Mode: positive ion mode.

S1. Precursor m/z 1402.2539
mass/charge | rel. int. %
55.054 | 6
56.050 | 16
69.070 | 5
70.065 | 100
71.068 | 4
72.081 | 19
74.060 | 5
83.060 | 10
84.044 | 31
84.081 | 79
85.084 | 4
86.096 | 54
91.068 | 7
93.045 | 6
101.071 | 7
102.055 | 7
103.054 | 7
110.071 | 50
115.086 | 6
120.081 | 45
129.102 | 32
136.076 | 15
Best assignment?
By mass alone: 136.076 C8H10NO+, 129.102 C6H13N2O+, 120.081 C8H10N+, 115.086 C5H11N2O+, 110.071 C5H8N3+, 103.054 C8H7+, 102.055 C4H8NO2+, 101.071 C4H9N2O+, 93.045 C5H5N2+, 86.096 C5H12N+, 84.081 C5H10N+, 84.044 C4H6NO+, 83.060 C4H7N2+, 72.081 C4H10N+, 70.065 C4H8N+, 69.070 C5H9+, 56.050 C3H6N+, 55.054 C4H7+. Commonly read as 136.076 (tyrosine immonium), 120.081 (phenylalanine immonium), 110.071 (histidine immonium), though other structures fit. It comes off at 5.4 min.

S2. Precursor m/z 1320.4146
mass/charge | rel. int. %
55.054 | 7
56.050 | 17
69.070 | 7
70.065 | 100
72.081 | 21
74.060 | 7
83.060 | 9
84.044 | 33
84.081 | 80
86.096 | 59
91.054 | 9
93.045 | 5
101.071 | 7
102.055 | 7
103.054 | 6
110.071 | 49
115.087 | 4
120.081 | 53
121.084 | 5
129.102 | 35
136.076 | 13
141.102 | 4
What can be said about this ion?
By mass alone: 136.076 C8H10NO+, 129.102 C6H13N2O+, 120.081 C8H10N+, 110.071 C5H8N3+, 103.054 C8H7+, 102.055 C4H8NO2+, 101.071 C4H9N2O+, 93.045 C5H5N2+, 91.054 C7H7+, 86.096 C5H12N+, 84.081 C5H10N+, 84.044 C4H6NO+, 83.060 C4H7N2+, 74.060 C3H8NO+, 72.081 C4H10N+, 70.065 C4H8N+, 69.070 C5H9+, 56.050 C3H6N+, 55.054 C4H7+. Commonly read as 120.081 (phenylalanine immonium), 110.071 (histidine immonium), 86.096 (leucine or isoleucine immonium), though other structures fit. It comes off at 5.4 min.

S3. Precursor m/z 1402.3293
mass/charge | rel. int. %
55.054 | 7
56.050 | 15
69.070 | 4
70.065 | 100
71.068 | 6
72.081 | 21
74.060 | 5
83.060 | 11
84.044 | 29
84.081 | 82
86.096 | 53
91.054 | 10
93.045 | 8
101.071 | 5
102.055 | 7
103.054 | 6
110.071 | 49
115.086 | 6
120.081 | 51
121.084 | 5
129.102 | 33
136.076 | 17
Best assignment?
By mass alone: 136.076 C8H10NO+, 129.102 C6H13N2O+, 120.081 C8H10N+, 115.086 C5H11N2O+, 110.071 C5H8N3+, 103.054 C8H7+, 102.055 C4H8NO2+, 101.071 C4H9N2O+, 93.045 C5H5N2+, 91.054 C7H7+, 86.096 C5H12N+, 84.081 C5H10N+, 84.044 C4H6NO+, 83.060 C4H7N2+, 72.081 C4H10N+, 70.065 C4H8N+, 56.050 C3H6N+, 55.054 C4H7+. Commonly read as 136.076 (tyrosine immonium), 120.081 (phenylalanine immonium), 110.071 (histidine immonium), though other structures fit. It comes off at 5.4 min.

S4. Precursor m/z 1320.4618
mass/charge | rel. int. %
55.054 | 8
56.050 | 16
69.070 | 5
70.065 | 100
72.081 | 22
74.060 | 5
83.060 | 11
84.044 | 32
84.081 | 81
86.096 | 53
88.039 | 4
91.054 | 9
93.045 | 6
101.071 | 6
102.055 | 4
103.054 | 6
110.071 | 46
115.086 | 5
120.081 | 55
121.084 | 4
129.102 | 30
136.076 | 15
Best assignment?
By mass alone: 136.076 C8H10NO+, 129.102 C6H13N2O+, 120.081 C8H10N+, 110.071 C5H8N3+, 103.054 C8H7+, 101.071 C4H9N2O+, 93.045 C5H5N2+, 91.054 C7H7+, 86.096 C5H12N+, 84.081 C5H10N+, 84.044 C4H6NO+, 83.060 C4H7N2+, 72.081 C4H10N+, 70.065 C4H8N+, 69.070 C5H9+, 56.050 C3H6N+, 55.054 C4H7+. Commonly read as 136.076 (tyrosine immonium), 120.081 (phenylalanine immonium), 110.071 (histidine immonium), though other structures fit. It comes off at 5.4 min.

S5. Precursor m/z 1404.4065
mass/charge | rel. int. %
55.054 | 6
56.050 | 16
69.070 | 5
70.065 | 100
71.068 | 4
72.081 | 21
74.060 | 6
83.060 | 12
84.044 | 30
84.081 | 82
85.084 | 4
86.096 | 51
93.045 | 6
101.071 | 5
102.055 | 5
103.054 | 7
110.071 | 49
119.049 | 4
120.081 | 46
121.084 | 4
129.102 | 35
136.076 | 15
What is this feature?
By mass alone: 136.076 C8H10NO+, 129.102 C6H13N2O+, 120.081 C8H10N+, 110.071 C5H8N3+, 103.054 C8H7+, 93.045 C5H5N2+, 86.096 C5H12N+, 84.081 C5H10N+, 84.044 C4H6NO+, 83.060 C4H7N2+, 74.060 C3H8NO+, 72.081 C4H10N+, 70.065 C4H8N+, 69.070 C5H9+, 56.050 C3H6N+, 55.054 C4H7+. Commonly read as 136.076 (tyrosine immonium), 120.081 (phenylalanine immonium), 110.071 (histidine immonium), though other structures fit. It comes off at 5.4 min.

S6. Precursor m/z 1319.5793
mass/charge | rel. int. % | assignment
55.054 | 7 | C4H7+
56.050 | 14 | C3H6N+
60.044 | 4 | 
70.065 | 100 | C4H8N+
72.081 | 20 | C4H10N+
83.060 | 10 | C4H7N2+
84.044 | 31 | C4H6NO+
84.081 | 74 | C5H10N+
85.084 | 4 | 
86.096 | 45 | C5H12N+
91.054 | 7 | C7H7+
93.045 | 7 | C5H5N2+
102.055 | 10 | C4H8NO2+
103.054 | 7 | C8H7+
110.071 | 38 | C5H8N3+
111.074 | 4 | 
112.087 | 4 | C5H10N3+
115.087 | 4 | C5H11N2O+
120.081 | 50 | C8H10N+
121.084 | 7 | 
129.102 | 31 | C6H13N2O+
136.076 | 11 | C8H10NO+
What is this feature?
Tentative composition C72H83N6O18+. This ion alone may not settle the call. (p = 0.65). It comes off at 5.4 min.

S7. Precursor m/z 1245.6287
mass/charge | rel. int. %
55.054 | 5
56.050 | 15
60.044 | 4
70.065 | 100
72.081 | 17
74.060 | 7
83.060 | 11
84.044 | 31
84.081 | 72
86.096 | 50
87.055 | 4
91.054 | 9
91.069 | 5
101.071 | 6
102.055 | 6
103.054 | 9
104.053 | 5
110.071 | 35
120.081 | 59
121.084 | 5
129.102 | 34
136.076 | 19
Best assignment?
By mass alone: 136.076 C8H10NO+, 129.102 C6H13N2O+, 120.081 C8H10N+, 110.071 C5H8N3+, 103.054 C8H7+, 102.055 C4H8NO2+, 101.071 C4H9N2O+, 91.054 C7H7+, 86.096 C5H12N+, 84.081 C5H10N+, 84.044 C4H6NO+, 83.060 C4H7N2+, 74.060 C3H8NO+, 72.081 C4H10N+, 70.065 C4H8N+, 56.050 C3H6N+, 55.054 C4H7+. Commonly read as 136.076 (tyrosine immonium), 120.081 (phenylalanine immonium), 110.071 (histidine immonium), though other structures fit. It comes off at 5.4 min.

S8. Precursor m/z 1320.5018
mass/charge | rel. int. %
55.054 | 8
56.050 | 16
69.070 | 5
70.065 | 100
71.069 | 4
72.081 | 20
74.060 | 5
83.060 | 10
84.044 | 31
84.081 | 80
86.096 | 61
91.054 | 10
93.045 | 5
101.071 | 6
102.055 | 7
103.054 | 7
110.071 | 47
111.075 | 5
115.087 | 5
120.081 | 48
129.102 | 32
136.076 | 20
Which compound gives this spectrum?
By mass alone: 136.076 C8H10NO+, 129.102 C6H13N2O+, 120.081 C8H10N+, 115.087 C5H11N2O+, 110.071 C5H8N3+, 103.054 C8H7+, 102.055 C4H8NO2+, 101.071 C4H9N2O+, 93.045 C5H5N2+, 91.054 C7H7+, 86.096 C5H12N+, 84.081 C5H10N+, 84.044 C4H6NO+, 83.060 C4H7N2+, 74.060 C3H8NO+, 72.081 C4H10N+, 70.065 C4H8N+, 56.050 C3H6N+, 55.054 C4H7+. Commonly read as 136.076 (tyrosine immonium), 120.081 (phenylalanine immonium), 110.071 (histidine immonium), though other structures fit. It comes off at 5.4 min.

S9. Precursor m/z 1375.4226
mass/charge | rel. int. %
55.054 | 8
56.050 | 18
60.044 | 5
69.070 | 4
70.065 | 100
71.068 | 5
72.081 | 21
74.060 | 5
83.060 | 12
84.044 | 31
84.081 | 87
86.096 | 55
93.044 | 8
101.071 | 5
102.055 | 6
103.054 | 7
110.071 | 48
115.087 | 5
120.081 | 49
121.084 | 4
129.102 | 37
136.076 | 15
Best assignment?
By mass alone: 136.076 C8H10NO+, 129.102 C6H13N2O+, 120.081 C8H10N+, 115.087 C5H11N2O+, 110.071 C5H8N3+, 103.054 C8H7+, 102.055 C4H8NO2+, 101.071 C4H9N2O+, 93.044 C5H5N2+, 86.096 C5H12N+, 84.081 C5H10N+, 84.044 C4H6NO+, 83.060 C4H7N2+, 72.081 C4H10N+, 70.065 C4H8N+, 60.044 C2H6NO+, 56.050 C3H6N+, 55.054 C4H7+. Commonly read as 136.076 (tyrosine immonium), 120.081 (phenylalanine immonium), 110.071 (histidine immonium), though other structures fit. It comes off at 5.4 min.

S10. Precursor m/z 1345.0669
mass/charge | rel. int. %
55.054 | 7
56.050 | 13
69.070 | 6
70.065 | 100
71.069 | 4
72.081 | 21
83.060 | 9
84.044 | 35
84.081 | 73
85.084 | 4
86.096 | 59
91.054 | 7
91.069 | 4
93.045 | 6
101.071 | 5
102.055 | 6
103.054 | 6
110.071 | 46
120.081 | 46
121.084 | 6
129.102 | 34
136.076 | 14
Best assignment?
By mass alone: 136.076 C8H10NO+, 129.102 C6H13N2O+, 120.081 C8H10N+, 110.071 C5H8N3+, 103.054 C8H7+, 102.055 C4H8NO2+, 101.071 C4H9N2O+, 93.045 C5H5N2+, 91.054 C7H7+, 86.096 C5H12N+, 84.081 C5H10N+, 84.044 C4H6NO+, 83.060 C4H7N2+, 72.081 C4H10N+, 70.065 C4H8N+, 69.070 C5H9+, 56.050 C3H6N+, 55.054 C4H7+. Commonly read as 120.081 (phenylalanine immonium), 110.071 (histidine immonium), 86.096 (leucine or isoleucine immonium), though other structures fit. It comes off at 5.4 min.

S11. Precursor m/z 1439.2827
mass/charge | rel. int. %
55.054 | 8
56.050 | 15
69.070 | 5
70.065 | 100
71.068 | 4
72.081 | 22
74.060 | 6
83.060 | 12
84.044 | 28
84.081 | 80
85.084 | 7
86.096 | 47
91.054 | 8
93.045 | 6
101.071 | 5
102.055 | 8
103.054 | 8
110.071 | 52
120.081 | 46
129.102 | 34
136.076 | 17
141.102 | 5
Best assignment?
By mass alone: 136.076 C8H10NO+, 129.102 C6H13N2O+, 120.081 C8H10N+, 110.071 C5H8N3+, 103.054 C8H7+, 102.055 C4H8NO2+, 101.071 C4H9N2O+, 93.045 C5H5N2+, 91.054 C7H7+, 86.096 C5H12N+, 84.081 C5H10N+, 84.044 C4H6NO+, 83.060 C4H7N2+, 74.060 C3H8NO+, 72.081 C4H10N+, 70.065 C4H8N+, 56.050 C3H6N+, 55.054 C4H7+. Commonly read as 136.076 (tyrosine immonium), 120.081 (phenylalanine immonium), 110.071 (histidine immonium), though other structures fit. It comes off at 5.4 min.

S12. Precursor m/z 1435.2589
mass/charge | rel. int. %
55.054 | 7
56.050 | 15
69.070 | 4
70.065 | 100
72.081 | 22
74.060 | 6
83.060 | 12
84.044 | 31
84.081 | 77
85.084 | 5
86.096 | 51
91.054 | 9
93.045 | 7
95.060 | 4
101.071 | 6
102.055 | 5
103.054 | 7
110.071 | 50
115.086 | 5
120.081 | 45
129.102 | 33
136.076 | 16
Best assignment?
By mass alone: 136.076 C8H10NO+, 129.102 C6H13N2O+, 120.081 C8H10N+, 110.071 C5H8N3+, 103.054 C8H7+, 102.055 C4H8NO2+, 101.071 C4H9N2O+, 93.045 C5H5N2+, 91.054 C7H7+, 86.096 C5H12N+, 84.081 C5H10N+, 84.044 C4H6NO+, 83.060 C4H7N2+, 74.060 C3H8NO+, 72.081 C4H10N+, 70.065 C4H8N+, 56.050 C3H6N+, 55.054 C4H7+. Commonly read as 136.076 (tyrosine immonium), 120.081 (phenylalanine immonium), 110.071 (histidine immonium), though other structures fit. It comes off at 5.4 min.

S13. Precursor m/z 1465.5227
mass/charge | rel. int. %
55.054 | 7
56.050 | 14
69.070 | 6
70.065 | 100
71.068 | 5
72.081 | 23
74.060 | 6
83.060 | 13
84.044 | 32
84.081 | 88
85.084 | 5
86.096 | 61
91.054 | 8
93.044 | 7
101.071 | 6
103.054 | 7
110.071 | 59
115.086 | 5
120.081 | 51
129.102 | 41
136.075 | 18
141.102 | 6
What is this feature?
By mass alone: 141.102 C7H13N2O+, 136.075 C8H10NO+, 129.102 C6H13N2O+, 120.081 C8H10N+, 110.071 C5H8N3+, 103.054 C8H7+, 101.071 C4H9N2O+, 93.044 C5H5N2+, 91.054 C7H7+, 86.096 C5H12N+, 84.081 C5H10N+, 84.044 C4H6NO+, 83.060 C4H7N2+, 74.060 C3H8NO+, 72.081 C4H10N+, 70.065 C4H8N+, 69.070 C5H9+, 56.050 C3H6N+, 55.054 C4H7+. Commonly read as 136.075 (tyrosine immonium), 120.081 (phenylalanine immonium), 110.071 (histidine immonium), though other structures fit. It comes off at 5.4 min.

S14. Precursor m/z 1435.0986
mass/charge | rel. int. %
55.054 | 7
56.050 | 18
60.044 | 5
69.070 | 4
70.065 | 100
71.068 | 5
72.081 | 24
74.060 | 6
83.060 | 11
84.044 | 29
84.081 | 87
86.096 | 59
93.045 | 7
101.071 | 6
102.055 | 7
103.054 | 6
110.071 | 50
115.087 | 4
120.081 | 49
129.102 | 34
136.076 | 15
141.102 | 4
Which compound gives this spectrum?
By mass alone: 136.076 C8H10NO+, 129.102 C6H13N2O+, 120.081 C8H10N+, 110.071 C5H8N3+, 103.054 C8H7+, 102.055 C4H8NO2+, 101.071 C4H9N2O+, 93.045 C5H5N2+, 86.096 C5H12N+, 84.081 C5H10N+, 84.044 C4H6NO+, 83.060 C4H7N2+, 74.060 C3H8NO+, 72.081 C4H10N+, 70.065 C4H8N+, 56.050 C3H6N+, 55.054 C4H7+. Commonly read as 120.081 (phenylalanine immonium), 110.071 (histidine immonium), 86.096 (leucine or isoleucine immonium), though other structures fit. It comes off at 5.4 min.

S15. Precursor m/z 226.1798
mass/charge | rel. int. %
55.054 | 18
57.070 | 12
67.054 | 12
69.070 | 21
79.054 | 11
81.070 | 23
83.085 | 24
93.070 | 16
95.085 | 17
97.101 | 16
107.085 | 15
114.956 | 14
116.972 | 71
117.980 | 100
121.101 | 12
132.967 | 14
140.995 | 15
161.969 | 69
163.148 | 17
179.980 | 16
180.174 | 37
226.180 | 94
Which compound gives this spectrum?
Composition C13H24NO2+; not identified further. This scan alone may not settle the call. It comes off at 5.5 min.

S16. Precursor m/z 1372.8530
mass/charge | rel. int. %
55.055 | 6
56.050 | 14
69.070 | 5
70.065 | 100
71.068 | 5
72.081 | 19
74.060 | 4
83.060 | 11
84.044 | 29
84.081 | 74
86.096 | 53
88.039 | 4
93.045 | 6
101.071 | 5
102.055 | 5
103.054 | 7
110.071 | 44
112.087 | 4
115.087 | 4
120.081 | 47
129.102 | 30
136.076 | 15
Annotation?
By mass alone: 136.076 C8H10NO+, 129.102 C6H13N2O+, 120.081 C8H10N+, 110.071 C5H8N3+, 103.054 C8H7+, 102.055 C4H8NO2+, 101.071 C4H9N2O+, 93.045 C5H5N2+, 86.096 C5H12N+, 84.081 C5H10N+, 84.044 C4H6NO+, 83.060 C4H7N2+, 72.081 C4H10N+, 70.065 C4H8N+, 69.070 C5H9+, 56.050 C3H6N+, 55.055 C4H7+. Commonly read as 136.076 (tyrosine immonium), 120.081 (phenylalanine immonium), 110.071 (histidine immonium), though other structures fit. It comes off at 5.5 min.

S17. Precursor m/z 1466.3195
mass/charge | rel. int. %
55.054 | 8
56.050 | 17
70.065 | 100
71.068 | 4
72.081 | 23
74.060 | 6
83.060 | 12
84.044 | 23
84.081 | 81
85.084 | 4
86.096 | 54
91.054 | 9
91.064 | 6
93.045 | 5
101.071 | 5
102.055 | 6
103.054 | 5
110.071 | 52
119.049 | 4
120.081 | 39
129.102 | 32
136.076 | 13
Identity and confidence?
By mass alone: 136.076 C8H10NO+, 129.102 C6H13N2O+, 120.081 C8H10N+, 110.071 C5H8N3+, 103.054 C8H7+, 102.055 C4H8NO2+, 91.054 C7H7+, 86.096 C5H12N+, 84.081 C5H10N+, 84.044 C4H6NO+, 83.060 C4H7N2+, 74.060 C3H8NO+, 72.081 C4H10N+, 70.065 C4H8N+, 56.050 C3H6N+, 55.054 C4H7+. Commonly read as 120.081 (phenylalanine immonium), 110.071 (histidine immonium), 86.096 (leucine or isoleucine immonium), though other structures fit. It comes off at 5.5 min.

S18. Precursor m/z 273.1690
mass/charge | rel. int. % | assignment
55.018 | 7 | C3H3O+
67.054 | 9 | C5H7+
69.070 | 10 | C5H9+
79.054 | 12 | C6H7+
81.070 | 62 | C6H9+
87.008 | 5 | C3H3O3+
95.085 | 47 | C7H11+
99.080 | 3 | 
105.070 | 11 | C8H9+
123.080 | 75 | C8H11O+
133.064 | 11 | C9H9O+
141.090 | 11 | C8H13O2+
151.075 | 100 | 
169.086 | 11 | C9H13O3+
187.096 | 16 | C9H15O4+ loss of C5H10O
255.158 | 26 | C14H23O4+ loss of H2O
What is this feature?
Composition C14H25O5+; not identified further. (p = 0.99). It comes off at 5.5 min.

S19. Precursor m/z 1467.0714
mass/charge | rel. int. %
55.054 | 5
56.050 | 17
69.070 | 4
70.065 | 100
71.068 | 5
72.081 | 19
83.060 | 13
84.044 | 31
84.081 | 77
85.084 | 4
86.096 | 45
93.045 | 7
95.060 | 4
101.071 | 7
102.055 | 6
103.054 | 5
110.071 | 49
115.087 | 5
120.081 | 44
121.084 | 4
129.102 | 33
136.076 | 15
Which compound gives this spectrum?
By mass alone: 136.076 C8H10NO+, 129.102 C6H13N2O+, 120.081 C8H10N+, 110.071 C5H8N3+, 102.055 C4H8NO2+, 101.071 C4H9N2O+, 93.045 C5H5N2+, 86.096 C5H12N+, 84.081 C5H10N+, 84.044 C4H6NO+, 83.060 C4H7N2+, 72.081 C4H10N+, 70.065 C4H8N+, 56.050 C3H6N+. Commonly read as 136.076 (tyrosine immonium), 120.081 (phenylalanine immonium), 110.071 (histidine immonium), though other structures fit. It comes off at 5.5 min.

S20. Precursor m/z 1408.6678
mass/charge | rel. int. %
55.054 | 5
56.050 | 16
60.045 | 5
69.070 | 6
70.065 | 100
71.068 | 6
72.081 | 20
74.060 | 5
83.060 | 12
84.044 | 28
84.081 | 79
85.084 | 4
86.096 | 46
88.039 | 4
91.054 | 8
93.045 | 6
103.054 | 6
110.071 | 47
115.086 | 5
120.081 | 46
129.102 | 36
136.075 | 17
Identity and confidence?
By mass alone: 136.075 C8H10NO+, 129.102 C6H13N2O+, 120.081 C8H10N+, 110.071 C5H8N3+, 103.054 C8H7+, 93.045 C5H5N2+, 91.054 C7H7+, 86.096 C5H12N+, 84.081 C5H10N+, 84.044 C4H6NO+, 83.060 C4H7N2+, 74.060 C3H8NO+, 72.081 C4H10N+, 70.065 C4H8N+, 69.070 C5H9+, 56.050 C3H6N+, 55.054 C4H7+. Commonly read as 136.075 (tyrosine immonium), 120.081 (phenylalanine immonium), 110.071 (histidine immonium), though other structures fit. It comes off at 5.5 min.

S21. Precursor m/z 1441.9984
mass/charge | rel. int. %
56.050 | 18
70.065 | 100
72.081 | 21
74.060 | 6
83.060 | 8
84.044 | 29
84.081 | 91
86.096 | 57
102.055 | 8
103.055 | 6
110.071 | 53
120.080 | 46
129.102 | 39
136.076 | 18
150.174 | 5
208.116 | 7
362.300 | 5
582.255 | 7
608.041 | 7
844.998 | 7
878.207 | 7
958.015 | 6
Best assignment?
By mass alone: 129.102 C6H13N2O+, 120.080 C8H10N+, 110.071 C5H8N3+, 102.055 C4H8NO2+, 86.096 C5H12N+, 84.081 C5H10N+, 84.044 C4H6NO+, 83.060 C4H7N2+, 74.060 C3H8NO+, 72.081 C4H10N+, 70.065 C4H8N+, 56.050 C3H6N+. Commonly read as 120.080 (phenylalanine immonium), 110.071 (histidine immonium), 86.096 (leucine or isoleucine immonium), though other structures fit. It comes off at 5.5 min.

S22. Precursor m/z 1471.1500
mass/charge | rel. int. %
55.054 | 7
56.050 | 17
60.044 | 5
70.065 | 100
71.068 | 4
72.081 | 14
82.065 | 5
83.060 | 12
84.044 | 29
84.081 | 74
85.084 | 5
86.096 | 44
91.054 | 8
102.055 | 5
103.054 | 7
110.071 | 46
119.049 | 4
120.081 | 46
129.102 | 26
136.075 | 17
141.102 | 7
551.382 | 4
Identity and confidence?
By mass alone: 141.102 C7H13N2O+, 136.075 C8H10NO+, 129.102 C6H13N2O+, 120.081 C8H10N+, 110.071 C5H8N3+, 103.054 C8H7+, 91.054 C7H7+, 86.096 C5H12N+, 84.081 C5H10N+, 84.044 C4H6NO+, 83.060 C4H7N2+, 72.081 C4H10N+, 70.065 C4H8N+, 56.050 C3H6N+, 55.054 C4H7+. Commonly read as 136.075 (tyrosine immonium), 120.081 (phenylalanine immonium), 110.071 (histidine immonium), though other structures fit. It comes off at 5.5 min.

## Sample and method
Organism: Mus musculus
Instrument: Q Exactive
Study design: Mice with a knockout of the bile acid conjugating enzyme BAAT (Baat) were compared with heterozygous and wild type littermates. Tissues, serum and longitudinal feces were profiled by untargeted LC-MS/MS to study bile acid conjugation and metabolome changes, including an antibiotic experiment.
Sample: material: blood serum; extract: 70% methanol; genotype: Baat knockout
Project: BAAT knockout mouse metabolome
Accession: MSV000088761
